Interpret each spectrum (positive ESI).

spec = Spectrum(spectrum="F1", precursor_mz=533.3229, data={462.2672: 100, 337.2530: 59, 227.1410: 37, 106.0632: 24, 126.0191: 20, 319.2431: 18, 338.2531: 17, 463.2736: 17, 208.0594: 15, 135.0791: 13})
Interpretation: [M+NH4]+ of C26H45NO7S; a weak lead is Taurocholic acid, CC(CCC(=O)NCCS(=O)(=O)O)C1CCC2C3C(O)CC4CC(O)CCC4(C)C3CC(O)C12C or something close to it. Likely class: Steroids and steroid derivatives. Confidence 0.59. Eluted at 274 s.
Annotated peaks: m/z 126.0191 C5H4NO3+ | m/z 208.0594 C10H10NO4+ | m/z 319.2431 C24H31+ | m/z 338.2531 C16H36NO6+ | m/z 462.2672 C26H40NO4S+ | m/z 463.2736 C23H43O7S+

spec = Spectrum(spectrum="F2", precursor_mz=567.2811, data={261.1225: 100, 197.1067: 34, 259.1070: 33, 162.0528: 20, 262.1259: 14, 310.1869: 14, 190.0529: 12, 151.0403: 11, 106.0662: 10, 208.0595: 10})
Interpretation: Ion formula probably C30H39N4O7+. This ion alone may not settle the call. Confidence 0.55. Eluted at 274 s.
Annotated peaks: m/z 197.1067 C13H13N2+ | m/z 208.0595 C10H10NO4+ | m/z 259.1070 C14H15N2O3+ | m/z 261.1225 C14H17N2O3+ | m/z 310.1869 C13H28NO7+

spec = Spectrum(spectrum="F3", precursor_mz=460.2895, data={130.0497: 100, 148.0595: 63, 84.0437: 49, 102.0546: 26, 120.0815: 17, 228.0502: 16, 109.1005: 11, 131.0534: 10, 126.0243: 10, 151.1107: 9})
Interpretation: Ion formula probably C23H42NO8+. Confidence 0.54. Eluted at 275 s.
Annotated peaks: m/z 84.0437 C4H6NO+ | m/z 102.0546 C4H8NO2+ | m/z 109.1005 C8H13+ | m/z 120.0815 C8H10N+ | m/z 130.0497 C5H8NO3+ | m/z 148.0595 C5H10NO4+ | m/z 151.1107 C10H15O+ | m/z 228.0502 C9H10NO6+

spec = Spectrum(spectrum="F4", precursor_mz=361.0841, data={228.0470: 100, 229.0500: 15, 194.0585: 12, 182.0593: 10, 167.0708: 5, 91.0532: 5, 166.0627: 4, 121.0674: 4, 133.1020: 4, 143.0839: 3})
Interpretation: Likely formula C17H16N2O5S ([M+H]+, ion C17H17N2O5S+). Confidence 0.76. Eluted at 276 s.
Annotated peaks: m/z 91.0532 C7H7+ | m/z 167.0708 C9H11O3+ | m/z 182.0593 C12H8NO+ | m/z 228.0470 C13H10NOS+

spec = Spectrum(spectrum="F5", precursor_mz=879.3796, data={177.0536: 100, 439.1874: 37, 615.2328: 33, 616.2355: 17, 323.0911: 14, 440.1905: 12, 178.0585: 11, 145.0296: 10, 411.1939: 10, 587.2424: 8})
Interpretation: Likely formula C48H54N4O12 ([M+H]+, ion C48H55N4O12+). Confidence 0.74. Eluted at 279 s.
Annotated peaks: m/z 177.0536 C10H9O3+ | m/z 411.1939 C28H27O3+ | m/z 439.1874 C24H27N2O6+ | m/z 587.2424 C38H35O6+ | m/z 615.2328 C34H35N2O9+ | m/z 616.2355 C31H38NO12+

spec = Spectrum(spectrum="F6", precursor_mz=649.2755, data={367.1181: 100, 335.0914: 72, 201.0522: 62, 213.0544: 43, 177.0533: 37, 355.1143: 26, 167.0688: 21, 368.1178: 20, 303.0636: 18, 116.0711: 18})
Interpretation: Likely formula C35H40N2O10 ([M+H]+, ion C35H41N2O10+). Confidence 0.82. Eluted at 280 s.
Candidates for C35H40N2O10 [M+H]+, with the chance of each: COc1cc(C=CC(=O)NCCCCNC(=O)C=Cc2cc(OC)c3c(c2)C(CO)C(c2cc(OC)c(O)c(OC)c2)O3)ccc1O (in silico) 0.10 | other 0.90
Annotated peaks: m/z 116.0711 C5H10NO2+ | m/z 213.0544 C13H9O3+ | m/z 303.0636 C19H11O4+ | m/z 335.0914 C20H15O5+ | m/z 355.1143 C15H19N2O8+ | m/z 367.1181 C21H19O6+

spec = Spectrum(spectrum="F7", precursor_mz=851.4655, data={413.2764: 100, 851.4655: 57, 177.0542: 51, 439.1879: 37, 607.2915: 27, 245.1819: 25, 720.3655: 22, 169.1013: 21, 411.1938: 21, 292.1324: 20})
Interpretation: Fragments with one fitting formula: 169.1013 C13H13+. Eluted at 280 s.

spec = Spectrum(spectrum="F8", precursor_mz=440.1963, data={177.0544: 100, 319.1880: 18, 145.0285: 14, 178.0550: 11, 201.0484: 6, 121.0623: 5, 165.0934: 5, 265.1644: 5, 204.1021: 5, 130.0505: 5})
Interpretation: Ion formula probably C27H26N3O3+. Confidence 0.51. Eluted at 281 s.
Annotated peaks: m/z 130.0505 C5H8NO3+ | m/z 145.0285 C9H5O2+ | m/z 177.0544 C10H9O3+ | m/z 204.1021 C12H14NO2+

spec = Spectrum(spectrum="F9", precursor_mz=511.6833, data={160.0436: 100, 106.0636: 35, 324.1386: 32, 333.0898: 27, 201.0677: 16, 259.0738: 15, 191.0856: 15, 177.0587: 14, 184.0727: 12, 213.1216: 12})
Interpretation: Unassigned. Eluted at 282 s.

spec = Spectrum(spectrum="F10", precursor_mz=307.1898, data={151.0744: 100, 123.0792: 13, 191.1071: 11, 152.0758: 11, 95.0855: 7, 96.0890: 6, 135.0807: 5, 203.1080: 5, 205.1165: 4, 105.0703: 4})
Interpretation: Likely formula C18H26O4 ([M+H]+, ion C18H27O4+). This scan alone may not settle the call. Confidence 0.71. Eluted at 286 s.
Candidates for C18H26O4 [M+H]+, with the chance of each: 5'-Carboxy-gamma-chromanol, Cc1c(O)cc2c(c1C)OC(C)(CCCC(C)C(=O)O)CC2 0.19 | other 0.81
Annotated peaks: m/z 95.0855 C7H11+ | m/z 135.0807 C9H11O+ | m/z 151.0744 C9H11O2+ | m/z 191.1071 C12H15O2+

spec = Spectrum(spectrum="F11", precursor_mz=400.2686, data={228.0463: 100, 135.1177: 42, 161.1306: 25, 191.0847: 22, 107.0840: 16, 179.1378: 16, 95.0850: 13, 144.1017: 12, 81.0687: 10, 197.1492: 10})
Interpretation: Ion formula probably C21H38NO6+. Some main peaks are unassigned, so the spectrum may be mixed. Eluted at 286 s.

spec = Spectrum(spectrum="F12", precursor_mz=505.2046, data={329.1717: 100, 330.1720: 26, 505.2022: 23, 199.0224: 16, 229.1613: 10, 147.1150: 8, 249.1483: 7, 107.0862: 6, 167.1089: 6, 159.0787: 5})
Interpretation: Ion formula C24H34NaO10+; adduct and structure open. This scan alone may not settle the call. Confidence 0.90. Eluted at 286 s.
Annotated peaks: m/z 107.0862 C8H11+ | m/z 159.0787 C9H12NaO+ | m/z 199.0224 C8H7O6+ | m/z 249.1483 C15H21O3+ | m/z 329.1717 C18H26NaO4+ | m/z 505.2022 C24H34NaO10+ precursor

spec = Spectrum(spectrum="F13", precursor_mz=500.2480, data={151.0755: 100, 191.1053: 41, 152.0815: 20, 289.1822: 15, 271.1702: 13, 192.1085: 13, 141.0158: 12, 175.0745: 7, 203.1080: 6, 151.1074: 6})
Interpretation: Likely formula C24H34O10 ([M+NH4]+, ion C24H38NO10+). This scan alone may not settle the call. Confidence 0.92. Eluted at 287 s.
Annotated peaks: m/z 151.0755 C9H11O2+ | m/z 175.0745 C11H11O2+ | m/z 271.1702 C18H23O2+ | m/z 289.1822 C21H23N+•

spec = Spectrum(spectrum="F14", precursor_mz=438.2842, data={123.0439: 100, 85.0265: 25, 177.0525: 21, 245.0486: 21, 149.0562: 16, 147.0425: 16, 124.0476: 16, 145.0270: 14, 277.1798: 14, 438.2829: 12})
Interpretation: Ion formula probably C24H40NO6+. This scan alone may not settle the call. Eluted at 288 s.

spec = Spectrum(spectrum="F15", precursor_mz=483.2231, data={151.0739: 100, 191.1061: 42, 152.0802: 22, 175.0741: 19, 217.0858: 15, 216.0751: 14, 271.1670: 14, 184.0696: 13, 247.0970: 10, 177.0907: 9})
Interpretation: Ion formula C24H35O10+; adduct and structure open. This scan alone may not settle the call. Eluted at 288 s.

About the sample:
Organism: Mus musculus
MS platform: maXis
Preparation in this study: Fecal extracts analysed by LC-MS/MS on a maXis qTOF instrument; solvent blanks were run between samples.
Sample: treatment: antibiotics (ampicillin, vancomycin, neomycin, metronidazole) and bile acid gavage; material: feces; method: maXis qTOF, LC-MS/MS; time: week 2, t=0
Dataset: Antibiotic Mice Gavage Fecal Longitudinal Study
